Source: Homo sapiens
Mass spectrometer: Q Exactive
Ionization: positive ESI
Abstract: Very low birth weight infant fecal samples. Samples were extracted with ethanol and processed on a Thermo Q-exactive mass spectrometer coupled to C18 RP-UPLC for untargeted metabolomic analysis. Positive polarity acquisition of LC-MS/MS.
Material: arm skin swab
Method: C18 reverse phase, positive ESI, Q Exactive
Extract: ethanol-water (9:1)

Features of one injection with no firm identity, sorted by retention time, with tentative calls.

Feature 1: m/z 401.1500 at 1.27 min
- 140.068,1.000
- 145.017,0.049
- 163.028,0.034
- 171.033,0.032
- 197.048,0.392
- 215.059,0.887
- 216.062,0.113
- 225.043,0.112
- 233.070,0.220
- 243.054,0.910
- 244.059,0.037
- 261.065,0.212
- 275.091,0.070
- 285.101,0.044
Unassigned.

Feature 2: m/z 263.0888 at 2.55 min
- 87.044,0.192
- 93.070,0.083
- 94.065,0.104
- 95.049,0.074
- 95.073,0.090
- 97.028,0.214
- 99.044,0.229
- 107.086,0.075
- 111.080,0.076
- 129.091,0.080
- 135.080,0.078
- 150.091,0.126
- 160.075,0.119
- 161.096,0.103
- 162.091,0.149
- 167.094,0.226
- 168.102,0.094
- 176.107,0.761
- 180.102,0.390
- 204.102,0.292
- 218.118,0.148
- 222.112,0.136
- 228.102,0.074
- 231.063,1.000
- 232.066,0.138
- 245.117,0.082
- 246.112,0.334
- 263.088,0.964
The ion is C12H16NaO5+. This scan alone may not settle the call.

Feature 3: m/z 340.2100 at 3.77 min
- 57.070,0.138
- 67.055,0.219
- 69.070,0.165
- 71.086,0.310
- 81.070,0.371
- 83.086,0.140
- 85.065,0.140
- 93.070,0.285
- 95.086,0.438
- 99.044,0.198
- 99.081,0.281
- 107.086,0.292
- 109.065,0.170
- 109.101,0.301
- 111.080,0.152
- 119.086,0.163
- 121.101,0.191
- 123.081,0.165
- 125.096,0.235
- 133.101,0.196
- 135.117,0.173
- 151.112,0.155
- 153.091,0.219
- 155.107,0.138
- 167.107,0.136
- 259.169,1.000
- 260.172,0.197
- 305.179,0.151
Ion C18H30NO5+, likely [M+NH4]+ of C18H26O5; structure open. This scan alone may not settle the call. Estimated probability 0.79.
Fragment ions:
- 57.070 C4H9+
- 67.055 C5H7+
- 69.070 C5H9+
- 71.086 C5H11+
- 81.070 C6H9+
- 83.086 C6H11+
- 85.065 C5H9O+
- 93.070 C7H9+
- 95.086 C7H11+
- 99.044 C5H7O2+
- 99.081 C6H11O+
- 107.086 C8H11+
- 109.065 C7H9O+
- 109.101 C8H13+
- 111.080 C7H11O+
- 119.086 C9H11+
- 121.101 C9H13+
- 133.101 C10H13+
- 135.117 C10H15+
- 151.112 C10H15O+ (loss of C8H15NO4)
- 153.091 C9H13O2+ (loss of C9H17NO3)
- 155.107 C9H15O2+ (loss of C9H15NO3)
- 167.107 C10H15O2+ (loss of C8H15NO3)
- 259.169 C17H23O2+ (loss of CH7NO3)

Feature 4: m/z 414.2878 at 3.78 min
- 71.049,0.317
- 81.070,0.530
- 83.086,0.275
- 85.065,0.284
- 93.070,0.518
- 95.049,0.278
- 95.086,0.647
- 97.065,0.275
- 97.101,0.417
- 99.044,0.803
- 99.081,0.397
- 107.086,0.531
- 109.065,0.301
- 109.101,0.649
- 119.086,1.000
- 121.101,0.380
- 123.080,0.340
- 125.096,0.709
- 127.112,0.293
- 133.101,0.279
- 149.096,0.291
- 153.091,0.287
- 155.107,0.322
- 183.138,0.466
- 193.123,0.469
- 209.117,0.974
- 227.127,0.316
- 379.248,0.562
Fragments with one fitting formula: 155.107 C9H15O2+, 133.101 C10H13+, 121.101 C9H13+, 119.086 C9H11+, 109.101 C8H13+, 107.086 C8H11+, 97.101 C7H13+, 95.086 C7H11+, 93.070 C7H9+, 83.086 C6H11+, 81.070 C6H9+, 71.049 C4H7O+.

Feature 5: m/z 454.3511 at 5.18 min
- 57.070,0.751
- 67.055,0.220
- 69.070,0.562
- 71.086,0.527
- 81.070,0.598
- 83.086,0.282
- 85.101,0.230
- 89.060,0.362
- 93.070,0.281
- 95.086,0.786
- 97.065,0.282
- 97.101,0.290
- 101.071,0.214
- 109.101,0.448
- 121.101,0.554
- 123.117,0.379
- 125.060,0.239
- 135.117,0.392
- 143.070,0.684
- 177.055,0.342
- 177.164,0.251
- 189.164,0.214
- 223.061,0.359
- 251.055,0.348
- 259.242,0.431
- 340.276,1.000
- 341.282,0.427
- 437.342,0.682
Fragments with one fitting formula: 135.117 C10H15+, 123.117 C9H15+, 121.101 C9H13+, 109.101 C8H13+, 101.071 C4H9N2O+, 97.101 C7H13+, 95.086 C7H11+, 93.070 C7H9+, 89.060 C4H9O2+, 85.101 C6H13+, 83.086 C6H11+, 81.070 C6H9+, 71.086 C5H11+, 69.070 C5H9+, 67.055 C5H7+, 57.070 C4H9+. Possible markers: 89.060 (polyethylene glycol unit).

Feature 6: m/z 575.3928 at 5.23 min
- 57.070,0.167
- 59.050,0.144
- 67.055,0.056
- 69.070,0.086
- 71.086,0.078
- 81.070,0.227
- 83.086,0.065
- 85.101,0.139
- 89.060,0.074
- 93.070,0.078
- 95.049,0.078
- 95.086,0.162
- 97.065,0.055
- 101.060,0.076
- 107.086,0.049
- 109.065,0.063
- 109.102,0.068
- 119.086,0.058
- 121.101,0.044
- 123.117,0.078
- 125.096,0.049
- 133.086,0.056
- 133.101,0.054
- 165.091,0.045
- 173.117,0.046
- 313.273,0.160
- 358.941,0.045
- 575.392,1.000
Fragments with one fitting formula: 133.101 C10H13+, 123.117 C9H15+, 121.101 C9H13+, 119.086 C9H11+, 109.102 C8H13+, 107.086 C8H11+, 95.086 C7H11+, 93.070 C7H9+, 89.060 C4H9O2+, 85.101 C6H13+, 83.086 C6H11+, 81.070 C6H9+, 71.086 C5H11+, 69.070 C5H9+, 67.055 C5H7+, 59.050 C3H7O+, 57.070 C4H9+. Possible markers: 89.060 (polyethylene glycol unit). Tentative formulas, best first: C34H55O7+ (score 0.47, explains 100%).

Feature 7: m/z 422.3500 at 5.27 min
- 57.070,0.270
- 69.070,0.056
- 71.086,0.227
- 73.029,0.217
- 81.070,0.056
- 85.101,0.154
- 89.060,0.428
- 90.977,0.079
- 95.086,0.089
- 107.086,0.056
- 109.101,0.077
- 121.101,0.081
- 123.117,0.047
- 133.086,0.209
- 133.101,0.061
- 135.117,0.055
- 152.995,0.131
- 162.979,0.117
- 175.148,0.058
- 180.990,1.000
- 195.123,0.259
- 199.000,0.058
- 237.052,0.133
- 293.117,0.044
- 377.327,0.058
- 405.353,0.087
Fragments with one fitting formula: 135.117 C10H15+, 133.101 C10H13+, 121.101 C9H13+, 109.101 C8H13+, 107.086 C8H11+, 95.086 C7H11+, 89.060 C4H9O2+, 85.101 C6H13+, 81.070 C6H9+, 73.029 C3H5O2+, 71.086 C5H11+, 69.070 C5H9+, 57.070 C4H9+. Possible markers: 89.060 (polyethylene glycol unit).

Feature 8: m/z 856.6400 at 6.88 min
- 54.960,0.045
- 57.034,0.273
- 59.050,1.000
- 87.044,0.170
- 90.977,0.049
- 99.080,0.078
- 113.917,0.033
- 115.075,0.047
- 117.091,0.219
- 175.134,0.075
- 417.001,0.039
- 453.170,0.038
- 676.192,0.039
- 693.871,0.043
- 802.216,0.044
Fragments with one fitting formula: 87.044 C4H7O2+, 59.050 C3H7O+, 57.034 C3H5O+.
